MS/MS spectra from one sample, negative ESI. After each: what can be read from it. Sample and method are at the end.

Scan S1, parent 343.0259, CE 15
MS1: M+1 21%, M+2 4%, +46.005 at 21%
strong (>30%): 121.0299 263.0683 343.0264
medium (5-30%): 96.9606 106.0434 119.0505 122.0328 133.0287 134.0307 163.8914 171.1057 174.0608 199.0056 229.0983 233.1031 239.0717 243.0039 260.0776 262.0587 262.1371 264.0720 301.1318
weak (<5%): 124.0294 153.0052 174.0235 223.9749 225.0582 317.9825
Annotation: [M+Na-2H]- of C15H14O6S; a weak lead is O=S(=O)(O)Oc1ccc(C2COc3cc(O)ccc3C2)cc1 or something close to it. This ion alone may not settle the call. Confidence 0.52. Retention time: 280 s.
Peak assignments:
  343.0264 precursor
  263.0683 C15H12NaO3- (loss of SO3)
  239.0717 C15H11O3-
  121.0299 C7H5O2-
  119.0505 C8H7O-
  96.9606 HO4S-

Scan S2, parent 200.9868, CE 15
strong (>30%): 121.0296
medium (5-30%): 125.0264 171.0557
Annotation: Best ion formula, uncertain: C7H5O5S-. Confidence 0.60. The spectrum may be mixed. Retention time: 623 s.
Peak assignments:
  121.0296 C7H5O2- (loss of SO3)
Structure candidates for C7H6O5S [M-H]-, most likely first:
  15% 5-formyl-2-hydroxybenzenesulfonic acid, O=Cc1ccc(O)c(S(=O)(=O)O)c1
  85% none of these

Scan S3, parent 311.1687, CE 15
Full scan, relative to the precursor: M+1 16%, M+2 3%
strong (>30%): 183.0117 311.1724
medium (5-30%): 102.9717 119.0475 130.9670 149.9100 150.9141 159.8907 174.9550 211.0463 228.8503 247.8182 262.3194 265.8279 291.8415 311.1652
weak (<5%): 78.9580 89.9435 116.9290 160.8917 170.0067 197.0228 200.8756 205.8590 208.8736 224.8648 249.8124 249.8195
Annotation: C17H27O3S-; most likely C17H28O3S as [M-H]-. No structure assigned. Confidence 0.81. Retention time: 9 s.
Peak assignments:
  311.1724 precursor
  311.1652 precursor
  183.0117 C8H7O3S-
Structure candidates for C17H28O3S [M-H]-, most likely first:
  14% 4-undecylbenzenesulfonic acid, CCCCCCCCCCCc1ccc(S(=O)(=O)O)cc1
  3% 4-undecan-3-ylbenzenesulfonic acid, CCCCCCCCC(CC)c1ccc(S(=O)(=O)O)cc1
  83% none of these

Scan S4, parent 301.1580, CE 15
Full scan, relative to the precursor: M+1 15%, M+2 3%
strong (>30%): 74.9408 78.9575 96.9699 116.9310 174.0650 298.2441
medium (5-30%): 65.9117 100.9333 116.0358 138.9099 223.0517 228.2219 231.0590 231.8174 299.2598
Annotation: Best ion formula, uncertain: C15H26O4P-. Some main peaks are unassigned, so the spectrum may be mixed. Retention time: 532 s.

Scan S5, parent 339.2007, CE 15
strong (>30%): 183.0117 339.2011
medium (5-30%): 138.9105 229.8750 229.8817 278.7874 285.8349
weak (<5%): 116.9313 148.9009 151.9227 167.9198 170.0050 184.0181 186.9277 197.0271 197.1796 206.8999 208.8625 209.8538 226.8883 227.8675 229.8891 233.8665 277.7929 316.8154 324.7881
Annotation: C19H31O3S-; most likely C19H32O3S as [M-H]-. No structure assigned. Confidence 0.84. The spectrum may be mixed. Retention time: 13 s.
Peak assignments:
  339.2011 precursor
  197.0271 C9H9O3S-
  183.0117 C8H7O3S-
Structure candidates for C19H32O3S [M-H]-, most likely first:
  38% 4-tridecylbenzenesulfonic acid, CCCCCCCCCCCCCc1ccc(S(=O)(=O)O)cc1
  4% 3-tridecylbenzenesulfonic acid, CCCCCCCCCCCCCc1cccc(S(=O)(=O)O)c1
  3% 4-tridecan-3-ylbenzenesulfonic acid, CCCCCCCCCCC(CC)c1ccc(S(=O)(=O)O)cc1
  55% none of these

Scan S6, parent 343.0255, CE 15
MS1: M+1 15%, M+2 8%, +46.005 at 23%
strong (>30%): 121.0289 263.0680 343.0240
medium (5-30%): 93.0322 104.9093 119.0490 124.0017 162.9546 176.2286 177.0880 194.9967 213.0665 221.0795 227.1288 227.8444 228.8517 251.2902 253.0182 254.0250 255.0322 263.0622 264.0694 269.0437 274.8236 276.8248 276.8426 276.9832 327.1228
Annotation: Ion formula C15H12NaO6S-; adduct and structure open. This ion alone may not settle the call. Retention time: 297 s.

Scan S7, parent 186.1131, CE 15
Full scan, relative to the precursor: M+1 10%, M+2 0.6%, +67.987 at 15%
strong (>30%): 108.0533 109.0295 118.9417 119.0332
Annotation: Best ion formula, uncertain: C9H16NO3-. Some main peaks are unassigned, so the spectrum may be mixed. Retention time: 277 s.

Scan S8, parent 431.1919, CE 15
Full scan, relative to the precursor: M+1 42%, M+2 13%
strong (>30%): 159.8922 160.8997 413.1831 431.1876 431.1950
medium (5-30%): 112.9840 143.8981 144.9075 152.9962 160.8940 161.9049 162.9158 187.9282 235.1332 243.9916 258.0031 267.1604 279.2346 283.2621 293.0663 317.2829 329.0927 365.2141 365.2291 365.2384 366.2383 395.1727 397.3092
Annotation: Losses from the precursor: H2O to 413.1831, 2 H2O to 395.1727. Retention time: 577 s.

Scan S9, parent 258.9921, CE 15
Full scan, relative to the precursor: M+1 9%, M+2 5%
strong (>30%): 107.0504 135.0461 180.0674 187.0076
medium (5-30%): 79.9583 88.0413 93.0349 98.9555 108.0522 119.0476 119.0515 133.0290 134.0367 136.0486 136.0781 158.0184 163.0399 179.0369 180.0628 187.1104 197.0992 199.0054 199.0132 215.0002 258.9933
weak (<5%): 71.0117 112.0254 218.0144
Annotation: Best ion formula, uncertain: C9H7O7S-. Confidence 0.85. Retention time: 58 s.
Peak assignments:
  258.9933 precursor
  215.0002 C8H7O5S- (loss of CO2)
  187.0076 C7H7O4S- (loss of C2O3)
  163.0399 C9H7O3- (loss of O4S)
  135.0461 C8H7O2-
  133.0290 C8H5O2-
  119.0515 C8H7O-
  107.0504 C7H7O-
  93.0349 C6H5O-

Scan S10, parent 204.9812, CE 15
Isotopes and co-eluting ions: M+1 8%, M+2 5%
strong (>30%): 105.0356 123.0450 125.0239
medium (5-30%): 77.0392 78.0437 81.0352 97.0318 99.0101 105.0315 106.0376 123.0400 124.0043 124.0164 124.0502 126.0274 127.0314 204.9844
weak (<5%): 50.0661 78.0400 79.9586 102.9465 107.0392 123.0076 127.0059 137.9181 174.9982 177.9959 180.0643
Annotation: C6H5O6S-; most likely C6H6O6S as [M-H]-. No structure assigned. Retention time: 95 s.

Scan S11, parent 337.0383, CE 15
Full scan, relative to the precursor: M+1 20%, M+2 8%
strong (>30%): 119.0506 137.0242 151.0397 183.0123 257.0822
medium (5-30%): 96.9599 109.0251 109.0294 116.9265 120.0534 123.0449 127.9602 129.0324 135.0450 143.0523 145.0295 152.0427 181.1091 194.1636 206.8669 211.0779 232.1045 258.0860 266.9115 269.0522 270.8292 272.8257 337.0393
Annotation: Best ion formula, uncertain: C15H13O7S-. Confidence 0.60. Retention time: 314 s.
Peak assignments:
  337.0393 precursor
  257.0822 C15H13O4- (loss of SO3)
  211.0779 C14H11O2-
  183.0123 C8H7O3S-
  151.0397 C8H7O3-
  145.0295 C9H5O2-
  137.0242 C7H5O3-
  135.0450 C8H7O2-
  123.0449 C7H7O2-
  119.0506 C8H7O-
  109.0294 C6H5O2-
  96.9599 HO4S-

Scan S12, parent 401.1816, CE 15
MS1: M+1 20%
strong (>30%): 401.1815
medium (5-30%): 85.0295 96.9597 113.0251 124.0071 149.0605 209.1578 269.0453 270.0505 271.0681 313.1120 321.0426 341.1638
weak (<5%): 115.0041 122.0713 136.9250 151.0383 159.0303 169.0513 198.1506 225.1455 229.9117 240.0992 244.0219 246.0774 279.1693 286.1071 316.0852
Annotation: Small ions: 115.0041 C4H3O4-, 113.0251 C5H5O3-, 85.0295 C4H5O2-. Commonly read as 113.0251 (hexuronic acid or hexose fragment), though other structures fit. Retention time: 160 s.

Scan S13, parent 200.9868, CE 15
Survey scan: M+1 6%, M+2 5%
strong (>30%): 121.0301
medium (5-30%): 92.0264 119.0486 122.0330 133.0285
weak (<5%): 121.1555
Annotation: Best ion formula, uncertain: C7H5O5S-. Confidence 0.88. Retention time: 495 s.
Peak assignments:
  121.0301 C7H5O2- (loss of SO3)

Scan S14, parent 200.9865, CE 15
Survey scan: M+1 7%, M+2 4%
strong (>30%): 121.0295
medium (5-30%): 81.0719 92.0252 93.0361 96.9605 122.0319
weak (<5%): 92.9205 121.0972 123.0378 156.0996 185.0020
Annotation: Candidate ion formulas, none certain: C7H5O5S- 0.93. Top candidate: [M-H]- of C7H6O5S. Assuming C7H5O5S-: fragments: 121.0295 C7H5O2-, 96.9605 HO4S-, 93.0361 C6H5O-. Losses from the precursor: SO3 to 121.0295. Retention time: 472 s.

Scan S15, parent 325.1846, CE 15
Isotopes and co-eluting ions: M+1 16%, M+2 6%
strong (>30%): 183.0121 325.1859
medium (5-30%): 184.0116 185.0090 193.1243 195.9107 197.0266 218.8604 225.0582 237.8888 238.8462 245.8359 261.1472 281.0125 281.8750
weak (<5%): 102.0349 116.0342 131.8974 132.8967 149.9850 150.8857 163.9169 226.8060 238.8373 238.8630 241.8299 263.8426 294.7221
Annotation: Best ion formula, uncertain: C18H29O3S-. Confidence 0.63. Retention time: 9 s.
Peak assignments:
  325.1859 precursor
  225.0582 C11H13O3S-
  197.0266 C9H9O3S-
  193.1243 C12H17O2-
  183.0121 C8H7O3S-

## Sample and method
Instrument: Waters SYNAPT G2-S
